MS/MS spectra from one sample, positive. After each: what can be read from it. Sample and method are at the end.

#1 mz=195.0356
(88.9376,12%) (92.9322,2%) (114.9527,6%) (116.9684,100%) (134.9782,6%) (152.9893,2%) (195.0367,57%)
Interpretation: Likely inorganic or metal-containing ion. RT = 183 s

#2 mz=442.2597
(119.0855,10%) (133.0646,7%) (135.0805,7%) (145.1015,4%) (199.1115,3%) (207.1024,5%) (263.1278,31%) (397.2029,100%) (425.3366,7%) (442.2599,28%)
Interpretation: Ranked ion formulas (unconfirmed): C26H36NO5+, score 0.63. Under C26H36NO5+: assigned ions: 397.2029 C24H29O5+, 263.1278 C15H19O4+, 207.1024 C12H15O3+, 135.0805 C9H11O+, 133.0646 C9H9O+, 119.0855 C9H11+. Mass differences fit C2H7N to 397.2029. RT = 75 s

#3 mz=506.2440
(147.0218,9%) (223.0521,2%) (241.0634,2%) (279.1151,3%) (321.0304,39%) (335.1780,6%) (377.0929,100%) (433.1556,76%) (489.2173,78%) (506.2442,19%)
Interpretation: C23H42NO7P2+; most likely C23H38O7P2 as [M+NH4]+. No structure assigned. RT = 131 s.
Peak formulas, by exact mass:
506.2442: precursor
489.2173: C23H39O7P2+ loss of NH3
433.1556: C19H31O7P2+ loss of C4H11N
377.0929: C15H23O7P2+ loss of C8H19N
321.0304: C11H15O7P2+ loss of C12H27N
147.0218: C5H8O3P+
Structure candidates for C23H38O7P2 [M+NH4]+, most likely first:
CC(C)(C)c1cc(C(C)(C)C)c(OP2OCC3(CO2)COP(=O)(O)OC3)c(C(C)(C)C)c1 (in silico): 0.18
none of these: 0.82

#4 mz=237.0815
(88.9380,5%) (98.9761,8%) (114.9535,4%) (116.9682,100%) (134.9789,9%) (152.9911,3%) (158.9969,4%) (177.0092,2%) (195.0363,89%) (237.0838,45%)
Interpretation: Likely calcium adduct ion: CaC8H21O3S+. RT = 209 s

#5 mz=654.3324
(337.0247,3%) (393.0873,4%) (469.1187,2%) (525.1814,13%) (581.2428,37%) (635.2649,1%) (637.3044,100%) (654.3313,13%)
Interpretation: Tentatively CC(C)(C)c1ccc(OP2(=O)OCC3(CO2)COP(=O)(Oc2ccc(C(C)(C)C)cc2C(C)(C)C)OC3)c(C(C)(C)C)c1 (C33H50O8P2, [M+NH4]+). RT = 169 s.
Peak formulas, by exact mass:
654.3313: precursor
637.3044: C33H51O8P2+ loss of NH3
581.2428: C29H43O8P2+ loss of C4H11N
525.1814: C25H35O8P2+ loss of C8H19N
393.0873: C15H23O8P2+
Structure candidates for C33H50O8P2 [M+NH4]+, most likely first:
CC(C)(C)c1ccc(OP2(=O)OCC3(CO2)COP(=O)(Oc2ccc(C(C)(C)C)cc2C(C)(C)C)OC3)c(C(C)(C)C)c1: 0.63
none of these: 0.37

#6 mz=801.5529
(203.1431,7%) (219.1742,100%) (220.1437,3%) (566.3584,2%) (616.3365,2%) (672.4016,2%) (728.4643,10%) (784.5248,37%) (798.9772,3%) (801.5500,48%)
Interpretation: Tentatively Irganox 3114, CC(C)(C)c1cc(Cn2c(=O)n(Cc3cc(C(C)(C)C)c(O)c(C(C)(C)C)c3)c(=O)n(Cc3cc(C(C)(C)C)c(O)c(C(C)(C)C)c3)c2=O)cc(C(C)(C)C)c1O (C48H69N3O6, [M+NH4]+). Class: Benzene and substituted derivatives. RT = 343 s.
Peak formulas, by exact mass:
801.5500: precursor
784.5248: C48H70N3O6+ loss of NH3
728.4643: C44H62N3O6+ loss of C4H11N
219.1742: C15H23O+
203.1431: C14H19O+
Structure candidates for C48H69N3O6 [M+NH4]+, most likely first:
Irganox 3114, CC(C)(C)c1cc(Cn2c(=O)n(Cc3cc(C(C)(C)C)c(O)c(C(C)(C)C)c3)c(=O)n(Cc3cc(C(C)(C)C)c(O)c(C(C)(C)C)c3)c2=O)cc(C(C)(C)C)c1O: 0.66
none of these: 0.34

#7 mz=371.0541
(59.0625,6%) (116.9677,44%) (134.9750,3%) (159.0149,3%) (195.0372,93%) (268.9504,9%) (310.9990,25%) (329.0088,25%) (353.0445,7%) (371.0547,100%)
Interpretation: Likely metal adduct ion. RT = 523 s

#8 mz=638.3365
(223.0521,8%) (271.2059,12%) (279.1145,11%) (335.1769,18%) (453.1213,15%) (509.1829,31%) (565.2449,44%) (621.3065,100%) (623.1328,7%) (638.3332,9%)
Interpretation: Composition C33H54NO7P2+; not identified further. Another ion of the same compound would help confirm this. RT = 287 s

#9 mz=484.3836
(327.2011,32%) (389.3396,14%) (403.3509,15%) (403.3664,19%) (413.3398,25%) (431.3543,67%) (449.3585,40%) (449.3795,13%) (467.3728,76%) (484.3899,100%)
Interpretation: Best ion formula, uncertain: C24H54NO8+. The call may need more than this one scan. RT = 66 s

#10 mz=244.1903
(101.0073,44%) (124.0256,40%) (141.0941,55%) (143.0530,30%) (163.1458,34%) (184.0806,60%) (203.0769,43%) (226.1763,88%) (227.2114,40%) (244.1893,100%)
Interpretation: No annotation. RT = 189 s

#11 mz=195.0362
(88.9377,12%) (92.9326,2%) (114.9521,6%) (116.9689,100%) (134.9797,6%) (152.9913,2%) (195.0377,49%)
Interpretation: Likely inorganic or metal-containing ion. RT = 309 s

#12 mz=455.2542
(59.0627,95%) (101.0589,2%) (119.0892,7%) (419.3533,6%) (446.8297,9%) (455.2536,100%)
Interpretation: Best ion formula, uncertain: C26H35N2O5+. Another ion of the same compound would help confirm this. RT = 75 s

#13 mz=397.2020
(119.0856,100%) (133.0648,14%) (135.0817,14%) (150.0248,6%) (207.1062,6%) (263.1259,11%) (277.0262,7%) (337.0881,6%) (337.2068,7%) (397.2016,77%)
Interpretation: Composition C24H29O5+; not identified further. A better scan would help confirm this. RT = 56 s.
Peak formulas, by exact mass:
397.2016: precursor
135.0817: C9H11O+
133.0648: C9H9O+
119.0856: C9H11+
Structure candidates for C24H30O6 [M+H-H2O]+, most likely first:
Dimethyldibenzylidene sorbitol, Cc1ccc(C2OC3COC(c4ccc(C)c(C)c4)OC3C(C(O)CO)O2)cc1C: 0.17
Cc1ccc(C)c(C2OC3COC(c4cc(C)ccc4C)OC3C(C(O)CO)O2)c1: 0.06
none of these: 0.77

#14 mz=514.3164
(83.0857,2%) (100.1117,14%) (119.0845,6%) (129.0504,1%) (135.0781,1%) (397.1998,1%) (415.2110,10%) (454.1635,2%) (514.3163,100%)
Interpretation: By mass alone: 100.1117 C6H14N+, 83.0857 C6H11+. RT = 36 s

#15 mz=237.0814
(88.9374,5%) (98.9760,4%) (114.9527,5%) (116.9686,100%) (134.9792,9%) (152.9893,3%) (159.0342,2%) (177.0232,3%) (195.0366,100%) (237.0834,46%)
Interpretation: Likely calcium adduct ion: CaC8H21O3S+. RT = 322 s

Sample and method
Method: positive mode
Run type: pooled QC
Study: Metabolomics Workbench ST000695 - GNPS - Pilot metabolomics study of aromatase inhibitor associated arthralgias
